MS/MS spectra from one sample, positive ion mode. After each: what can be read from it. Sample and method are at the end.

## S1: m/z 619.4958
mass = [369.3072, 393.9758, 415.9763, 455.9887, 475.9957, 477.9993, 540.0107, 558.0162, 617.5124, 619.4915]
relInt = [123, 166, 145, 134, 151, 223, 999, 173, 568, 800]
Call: The ion is C36H68NaO6+. This scan alone may not settle the call. Much of the strong signal is not assigned to this ion. Elutes at 12.9 min.

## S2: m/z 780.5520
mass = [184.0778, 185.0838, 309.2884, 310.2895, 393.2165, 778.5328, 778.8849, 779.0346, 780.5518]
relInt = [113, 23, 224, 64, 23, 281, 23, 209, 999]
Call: Tentative composition C42H80NNaO8P+. This ion alone may not settle the call. Elutes at 12.0 min.

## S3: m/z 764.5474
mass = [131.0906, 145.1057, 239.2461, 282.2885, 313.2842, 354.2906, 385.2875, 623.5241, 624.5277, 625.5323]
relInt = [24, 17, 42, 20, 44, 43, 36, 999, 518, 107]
label = ["", "", "", "", "", "", "", "C38H71O6+", "", ""]
Call: Tentative composition C40H79NO10P+. Elutes at 11.4 min.

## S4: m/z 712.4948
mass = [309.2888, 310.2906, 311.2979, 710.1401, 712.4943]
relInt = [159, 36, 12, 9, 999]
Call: Tentative composition C39H71NO8P+. This ion alone may not settle the call. Elutes at 12.0 min.

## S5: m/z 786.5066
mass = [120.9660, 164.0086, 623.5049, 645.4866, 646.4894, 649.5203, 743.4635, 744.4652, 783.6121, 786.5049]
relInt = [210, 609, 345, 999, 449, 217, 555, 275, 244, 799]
label = ["", "C2H8NNaO4P+", "", "", "", "C41H70NaO4+", "C41H69NaO8P+ (loss of C2H5N)", "", "", "C43H74NNaO8P+ (precursor)"]
Call: A weak lead: PE 38:6, C43H74NO8P, [M+Na]+. Elutes at 13.1 min.

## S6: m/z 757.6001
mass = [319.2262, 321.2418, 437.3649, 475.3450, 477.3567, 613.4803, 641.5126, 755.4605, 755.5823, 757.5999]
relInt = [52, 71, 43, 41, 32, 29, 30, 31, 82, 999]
label = ["", "", "C27H49O4+", "C29H47O5+", "", "C37H66NaO5+", "C39H70NaO5+", "", "", "C45H82NaO7+ (precursor)"]
Call: Tentative composition C45H82NaO7+. This scan alone may not settle the call. Elutes at 12.9 min.

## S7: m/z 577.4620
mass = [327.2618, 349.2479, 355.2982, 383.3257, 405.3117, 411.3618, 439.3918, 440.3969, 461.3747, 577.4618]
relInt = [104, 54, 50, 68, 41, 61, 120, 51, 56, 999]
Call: Unknown. Elutes at 11.7 min.

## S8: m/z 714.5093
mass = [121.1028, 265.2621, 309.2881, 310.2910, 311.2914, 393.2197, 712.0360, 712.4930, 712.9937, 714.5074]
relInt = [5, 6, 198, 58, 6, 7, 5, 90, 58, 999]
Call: Tentative composition C39H73NO8P+. This scan alone may not settle the call. Elutes at 12.1 min.

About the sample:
Source given for the study: food metagenome
Instrument: maXis
Extract: ethanol-water (19:1)
Food category: food_source_complex
Material: Custard
Setting: solid material, frozen
Method: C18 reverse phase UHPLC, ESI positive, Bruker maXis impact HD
Study: GFOP - Food - Beverage - Data set 1
MassIVE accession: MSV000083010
